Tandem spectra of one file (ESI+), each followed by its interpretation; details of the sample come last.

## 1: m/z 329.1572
149.0952; 100 "C10H13O+ (loss of C6H12O6)" | 329.1619; 45 | 311.1469; 37 "C16H23O6+ (loss of H2O)" | 121.0994; 35 "C9H13+" | 167.1072; 34 | 293.1376; 25 "C16H21O5+ (loss of 2 H2O)"
327.1512; 24 | 81.0681; 18 | 150.0960; 18 | 119.0840; 15 "C9H11+" | 271.0944; 15 | 131.0830; 12
272.0995; 12 | 111.0410; 12
Likely formula C16H24O7 ([M+H]+, ion C16H25O7+). RT = 2.7 min

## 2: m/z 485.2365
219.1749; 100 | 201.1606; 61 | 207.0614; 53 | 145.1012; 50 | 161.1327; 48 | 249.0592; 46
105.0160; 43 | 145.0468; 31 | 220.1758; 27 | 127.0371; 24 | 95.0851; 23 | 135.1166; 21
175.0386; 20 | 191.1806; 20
Tentative composition C24H37O10+. This scan alone may not settle the call. RT = 2.7 min

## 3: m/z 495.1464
495.1462; 100 "C21H28NaO12+ (precursor)" | 409.1094; 78 | 207.0641; 45 "C11H11O4+" | 175.0374; 14 "C10H7O3+" | 410.1145; 12 | 208.0664; 6
147.0431; 6 "C9H7O2+" | 391.0980; 5 | 349.0879; 4 "C15H18NaO8+ (loss of C6H10O4)" | 440.1111; 4 | 369.1159; 4 "C17H21O9+ (loss of C4H7NaO3)" | 359.0895; 3
209.0690; 3 | 119.0488; 3
Likely COc1cc(C=CC(=O)OCC2OC(OC(C)(C)C(=O)O)C(O)C(O)C2O)cc(OC)c1O or a close isomer (C21H28O12, [M+Na]+). RT = 2.8 min.
Chance of each structure for C21H28O12 [M+Na]+: COc1cc(C=CC(=O)OCC2OC(OC(C)(C)C(=O)O)C(O)C(O)C2O)cc(OC)c1O 0.72; other 0.28

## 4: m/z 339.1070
177.0535; 100 "C10H9O3+ (loss of C6H10O5)" | 145.0280; 23 "C9H5O2+ (loss of C7H14O6)" | 337.1029; 17 | 321.0951; 14 "C16H17O7+ (loss of H2O)" | 339.1094; 14 | 175.0373; 14 "C10H7O3+ (loss of C6H12O5)"
117.0326; 10 "C8H5O+" | 178.0546; 8 | 195.0618; 7 | 149.0617; 7 | 214.0903; 6 | 237.0228; 5
207.0650; 5 "C11H11O4+ (loss of C5H8O4)" | 320.1872; 5
Tentative composition C16H19O8+. RT = 2.8 min

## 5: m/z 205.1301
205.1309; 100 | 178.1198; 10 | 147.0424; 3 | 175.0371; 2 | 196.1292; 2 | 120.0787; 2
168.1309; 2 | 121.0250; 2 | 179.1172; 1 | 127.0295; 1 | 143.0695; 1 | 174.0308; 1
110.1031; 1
Tentative composition C10H18N2NaO+. RT = 2.9 min

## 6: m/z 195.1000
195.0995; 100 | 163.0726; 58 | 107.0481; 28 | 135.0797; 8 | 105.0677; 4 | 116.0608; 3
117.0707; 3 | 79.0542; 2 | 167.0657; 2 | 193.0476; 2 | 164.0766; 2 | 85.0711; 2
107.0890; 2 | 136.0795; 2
The ion is C11H15O3+. This scan alone may not settle the call. RT = 2.9 min

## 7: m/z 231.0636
231.0636; 100 "C13H11O4+ (precursor)" | 189.0537; 98 "C11H9O3+ (loss of C2H2O)" | 190.0548; 17 | 133.0632; 11 "C9H9O+ (loss of C4H2O3)" | 127.0312; 10 | 188.0432; 6
145.0646; 6 "C10H9O+ (loss of C3H2O3)" | 186.1047; 5 | 157.0636; 5 "C11H9O+ (loss of C2H2O3)" | 195.0898; 5 | 191.0629; 4 | 144.0534; 4
173.0588; 4 | 221.0763; 4
Likely formula C13H10O4 ([M+H]+, ion C13H11O4+). RT = 2.9 min

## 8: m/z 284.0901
284.0909; 100 "C16H14NO4+ (precursor)" | 228.0635; 94 "C13H10NO3+ (loss of C3H4O)" | 256.0582; 36 "C14H10NO4+ (loss of C2H4)" | 229.0650; 7 | 105.0337; 6 "C7H5O+ (loss of C9H9NO3)" | 256.0926; 6
257.0595; 5 | 259.0691; 5 | 158.0595; 4 | 219.0282; 4 | 235.9900; 4 | 264.0470; 3
186.0612; 3 | 190.1064; 3
Tentative composition C16H14NO4+. This scan alone may not settle the call. RT = 2.9 min

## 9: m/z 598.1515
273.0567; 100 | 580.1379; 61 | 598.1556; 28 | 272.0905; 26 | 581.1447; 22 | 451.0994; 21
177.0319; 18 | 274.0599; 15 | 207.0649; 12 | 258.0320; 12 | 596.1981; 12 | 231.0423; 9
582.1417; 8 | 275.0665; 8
Candidate ion formulas, none certain: C27H29NNaO13+, score 0.39. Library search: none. RT = 3.0 min

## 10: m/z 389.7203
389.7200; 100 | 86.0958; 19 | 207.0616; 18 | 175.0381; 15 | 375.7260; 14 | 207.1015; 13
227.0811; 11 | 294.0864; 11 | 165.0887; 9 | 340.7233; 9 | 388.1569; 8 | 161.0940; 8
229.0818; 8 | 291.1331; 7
By mass alone: 86.0958 C5H12N+. No confident formula. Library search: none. RT = 3.0 min

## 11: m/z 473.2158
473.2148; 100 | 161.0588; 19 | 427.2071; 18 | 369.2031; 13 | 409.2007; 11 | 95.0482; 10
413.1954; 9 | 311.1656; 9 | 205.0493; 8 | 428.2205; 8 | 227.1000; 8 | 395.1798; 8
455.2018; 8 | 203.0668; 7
Tentative composition C26H33O8+. This scan alone may not settle the call. RT = 3.0 min

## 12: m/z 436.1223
274.0700; 100 "C14H12NO5+ (loss of C6H10O5)" | 436.1239; 25 "C20H22NO10+ (precursor)" | 275.0745; 13 | 231.0520; 8 | 259.0454; 3 | 219.1736; 3
Likely formula C20H21NO10 ([M+H]+, ion C20H22NO10+). RT = 3.0 min

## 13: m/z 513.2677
245.0789; 100 "C14H13O4+" | 201.1625; 64 "C15H21+" | 206.0783; 33 | 133.0482; 22 "C5H9O4+" | 246.0813; 21 | 145.0998; 19 "C11H13+"
203.1763; 18 | 493.1380; 17 | 159.1142; 16 | 202.1685; 15 | 247.0922; 12 | 494.1737; 11
175.0357; 10 | 115.0369; 10
Tentative composition C26H41O10+. This scan alone may not settle the call. RT = 3.0 min

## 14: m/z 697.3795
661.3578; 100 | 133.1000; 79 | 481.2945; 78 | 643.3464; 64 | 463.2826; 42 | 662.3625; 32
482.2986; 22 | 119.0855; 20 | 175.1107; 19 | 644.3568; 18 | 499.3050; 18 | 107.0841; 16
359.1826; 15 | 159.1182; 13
Tentative composition C36H57O13+. This scan alone may not settle the call. RT = 3.1 min

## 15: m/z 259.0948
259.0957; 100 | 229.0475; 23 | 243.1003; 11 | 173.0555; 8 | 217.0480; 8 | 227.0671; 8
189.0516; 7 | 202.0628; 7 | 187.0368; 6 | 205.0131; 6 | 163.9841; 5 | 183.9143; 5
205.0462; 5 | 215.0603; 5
Tentative composition C15H15O4+. RT = 3.1 min

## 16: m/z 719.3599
719.3610; 100 "C36H56NaO13+ (precursor)" | 701.3447; 15 "C36H54NaO12+ (loss of H2O)" | 683.3368; 11 | 368.1066; 8 | 684.3439; 6 | 717.3212; 5
665.3304; 4 | 521.2834; 4 "C30H42NaO6+ (loss of C6H14O7)" | 224.1047; 4 | 177.0547; 4 | 369.1390; 3 | 119.0841; 3 "C9H11+"
702.3485; 3 | 175.0344; 3 "C8H8NaO3+"
Tentative composition C36H56NaO13+. Another ion of the same compound would help confirm this. RT = 3.1 min

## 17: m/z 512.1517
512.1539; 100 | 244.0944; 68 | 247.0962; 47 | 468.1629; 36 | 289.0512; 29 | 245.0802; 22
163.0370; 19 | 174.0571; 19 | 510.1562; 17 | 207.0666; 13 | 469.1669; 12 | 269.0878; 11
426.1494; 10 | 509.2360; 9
Mass differences fit CO2 to 468.1629, C3H2O3 to 426.1494. No confident formula. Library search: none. RT = 3.1 min

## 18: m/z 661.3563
661.3524; 100 "C36H53O11+ (precursor)" | 427.2480; 97 | 481.2953; 83 "C23H45O10+ (loss of C13H8O)" | 565.3025; 81 | 133.1002; 72 "C10H13+" | 505.2760; 67 "C28H41O8+ (loss of C8H12O3)"
643.3469; 59 "C36H51O10+ (loss of H2O)" | 399.2516; 59 "C25H35O4+" | 582.3289; 58 | 482.2957; 55 | 644.3434; 53 | 659.2777; 45
445.2621; 41 "C19H41O11+" | 297.2243; 41
Tentative composition C36H53O11+. This scan alone may not settle the call. RT = 3.1 min

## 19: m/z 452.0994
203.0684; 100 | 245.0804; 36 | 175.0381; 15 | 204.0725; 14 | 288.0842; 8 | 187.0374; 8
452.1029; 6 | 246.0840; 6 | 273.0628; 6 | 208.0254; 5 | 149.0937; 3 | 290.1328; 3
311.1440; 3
No confident formula. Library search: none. RT = 3.1 min

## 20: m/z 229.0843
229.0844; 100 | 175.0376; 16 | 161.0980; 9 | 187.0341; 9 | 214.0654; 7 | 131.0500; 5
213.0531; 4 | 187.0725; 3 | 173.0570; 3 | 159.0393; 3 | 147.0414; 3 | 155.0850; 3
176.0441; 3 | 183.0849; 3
The ion is C14H13O3+. This scan alone may not settle the call. RT = 3.1 min

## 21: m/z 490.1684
224.1059; 100 "C15H14NO+" | 242.1180; 57 | 247.0956; 46 "C14H15O4+" | 225.1080; 26 | 249.0537; 18 "C16H9O3+" | 439.1108; 18
325.1697; 13 | 229.0858; 13 "C17H11N+•" | 427.2509; 12 | 145.0265; 11 "C9H5O2+" | 203.1740; 11 | 121.1002; 10 "C9H13+"
175.0994; 10 | 105.0278; 9
Likely formula C24H27NO10 ([M+H]+, ion C24H28NO10+). This scan alone may not settle the call. RT = 3.1 min.
Chance of each structure for C24H27NO10 [M+H]+: O=C(O)CC(=O)OCC1OC(OC(CNC(=O)c2ccccc2)c2ccccc2)C(O)C(O)C1O (in silico) 0.14; other 0.86

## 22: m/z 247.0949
247.0958; 100 "C14H15O4+ (precursor)" | 229.0847; 58 "C14H13O3+ (loss of H2O)" | 175.0376; 25 "C10H7O3+ (loss of C4H8O)" | 214.0607; 14 "C13H10O3+•" | 213.0537; 11 "C13H9O3+ (loss of CH6O)" | 176.0431; 11
230.0864; 8 | 185.0606; 4 | 211.0692; 3 | 97.0278; 3 "C5H5O2+ (loss of C9H10O2)" | 189.0560; 2 | 215.0631; 2
171.0443; 2 | 227.0730; 2
Likely formula C14H14O4 ([M+H]+, ion C14H15O4+). This scan alone may not settle the call. RT = 3.1 min

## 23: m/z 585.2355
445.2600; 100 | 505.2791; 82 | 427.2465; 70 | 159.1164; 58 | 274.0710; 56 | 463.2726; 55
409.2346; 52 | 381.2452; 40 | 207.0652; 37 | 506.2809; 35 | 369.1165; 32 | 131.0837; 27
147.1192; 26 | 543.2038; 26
Mass differences fit SO3 to 505.2791. By mass alone: 159.1164 C12H15+. Candidate ion formulas, none certain: C26H41N4O7S2+, score 0.12. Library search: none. RT = 3.2 min

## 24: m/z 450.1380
288.0847; 100 "C15H14NO5+ (loss of C6H10O5)" | 273.0613; 36 "C14H11NO5+•" | 450.1412; 30 "C21H24NO10+ (precursor)" | 203.0687; 26 "C12H11O3+" | 289.0858; 18 | 274.0612; 10
448.1937; 9 | 245.0807; 9 | 240.1017; 5 | 350.1481; 5 | 267.1075; 5 | 439.1790; 4
175.0351; 4 | 149.0934; 4
Likely formula C21H23NO10 ([M+H]+, ion C21H24NO10+). RT = 3.2 min

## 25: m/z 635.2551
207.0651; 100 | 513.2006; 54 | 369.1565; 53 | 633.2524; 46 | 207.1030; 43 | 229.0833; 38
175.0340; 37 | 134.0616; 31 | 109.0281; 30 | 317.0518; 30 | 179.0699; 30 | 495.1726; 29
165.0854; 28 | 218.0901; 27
By mass alone: 109.0281 C6H5O2+. No confident formula. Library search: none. RT = 3.2 min

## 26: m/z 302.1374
302.1387; 100 "C17H20NO4+ (precursor)" | 218.0438; 28 "C11H8NO4+ (loss of C6H12)" | 234.0762; 16 | 174.0545; 11 "C10H8NO2+ (loss of C7H12O2)" | 273.0891; 10 | 224.1050; 9 "C15H14NO+ (loss of C2H6O3)"
270.1154; 9 | 233.0651; 7 | 252.1009; 7 "C16H14NO2+ (loss of CH6O2)" | 226.1210; 6 "C15H16NO+ (loss of C2H4O3)" | 219.0488; 6 | 226.0814; 6
256.1262; 5 | 202.0842; 4 "C12H12NO2+ (loss of C5H8O2)"
Tentative composition C17H20NO4+. This scan alone may not settle the call. RT = 3.2 min.
Chance of each structure for C17H19NO4 [M+H]+: Montanine, COC1C=C2C3CN(Cc4cc5c(cc43)OCO5)C2CC1O 0.15; other 0.85

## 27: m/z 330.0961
330.0960; 100 "C17H16NO6+ (precursor)" | 315.0730; 31 "C16H13NO6+•" | 300.0504; 12 | 314.0638; 8 "C16H12NO6+ (loss of CH4)" | 272.0566; 6 | 316.0737; 5
301.0524; 4 | 227.0571; 4 "C13H9NO3+•" | 270.0347; 4 | 240.0637; 4 "C14H10NO3+ (loss of C3H6O3)" | 268.0570; 4 | 271.0917; 3
211.0612; 3 | 286.0656; 3
Tentative composition C17H16NO6+. This scan alone may not settle the call. RT = 3.2 min

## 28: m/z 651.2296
385.1273; 100 "C21H21O7+" | 207.0641; 94 "C11H11O4+" | 137.0587; 86 "C8H9O2+" | 471.1480; 68 "C21H27O12+ (loss of C10H12O3)" | 223.0600; 30 | 367.1060; 25 "C10H23O14+"
175.0380; 16 "C10H7O3+" | 205.0470; 16 "C11H9O4+" | 167.0700; 15 "C9H11O3+" | 369.1144; 15 "C17H21O9+" | 219.0709; 14 | 386.1315; 14
249.0798; 13 | 472.1458; 13 "C28H24O7+•"
Tentative composition C31H39O15+. RT = 3.3 min.
Chance of each structure for C31H38O15 [M+H]+: COc1cc(C2Oc3c(OC)cc(C=CC(=O)OCC4OC(OC(C)(C)C(=O)O)C(O)C(O)C4O)cc3C2CO)cc(OC)c1O (in silico) 0.10; other 0.90

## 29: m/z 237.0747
237.0748; 100 "C12H13O5+ (precursor)" | 222.0509; 11 "C11H10O5+•" | 193.0472; 7 "C10H9O4+ (loss of C2H4O)" | 207.0290; 6 | 191.0347; 5 | 147.0431; 5 "C9H7O2+ (loss of C3H6O3)"
176.0464; 4 "C10H8O3+•" | 205.0480; 3 "C11H9O4+ (loss of CH4O)" | 174.0311; 3 | 204.0361; 3 | 192.0396; 3 "C10H8O4+•" | 194.0498; 3
203.0342; 3 | 166.0589; 2
The ion is C12H13O5+. This scan alone may not settle the call. RT = 3.3 min.
Chance of each structure for C12H12O5 [M+H]+: 5,6,7-Trimethoxycoumarin, COc1cc2oc(=O)ccc2c(OC)c1OC 0.04; 6-O-methylreticulol, COc1cc2cc(C)oc(=O)c2c(O)c1OC 0.03; 6,7,8-trimethoxychromen-2-one, COc1cc2ccc(=O)oc2c(OC)c1OC 0.03; other 0.90

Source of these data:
Sample origin: Citrus sinensis
Mass spectrometer: maXis 4G
Preparation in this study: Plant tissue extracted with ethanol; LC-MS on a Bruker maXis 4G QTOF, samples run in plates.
Strain: Temple
Hlb disease rating: 3
Genotype: rootstock: Cleopatra Mandarin
Material: Roots
Project: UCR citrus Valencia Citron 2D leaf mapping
